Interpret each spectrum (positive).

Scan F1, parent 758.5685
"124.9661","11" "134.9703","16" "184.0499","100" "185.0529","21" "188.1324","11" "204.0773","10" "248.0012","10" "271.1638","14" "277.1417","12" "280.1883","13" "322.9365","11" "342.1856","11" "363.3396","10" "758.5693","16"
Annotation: Ion formula probably C42H81NO8P+. Estimated probability 0.61. Retention 310 s.
Peaks:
204.0773 C8H15NO3P+
277.1417 C16H21O4+
758.5693 precursor

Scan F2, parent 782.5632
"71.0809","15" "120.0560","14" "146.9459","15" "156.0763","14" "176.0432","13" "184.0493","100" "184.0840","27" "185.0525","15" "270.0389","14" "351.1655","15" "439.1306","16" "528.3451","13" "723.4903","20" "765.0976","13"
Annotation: Mass differences fit C3H9N to 723.4903. Low-mass fragments fit 156.0763 C6H10N3O2+. Retention 313 s.

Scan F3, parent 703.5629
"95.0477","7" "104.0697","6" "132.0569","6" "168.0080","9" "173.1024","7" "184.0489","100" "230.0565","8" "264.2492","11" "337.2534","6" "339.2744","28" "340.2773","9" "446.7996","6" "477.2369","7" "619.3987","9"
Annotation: Ion formula probably C40H80O7P+. Another ion of the same compound would help confirm this. Estimated probability 0.59. Retention 320 s.
Peaks:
337.2534 C24H33O+

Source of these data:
Mass spectrometer: maXis
Method: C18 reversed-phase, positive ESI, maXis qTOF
Run type: blank
Data set: Cross Sectional CF Sputum Samples
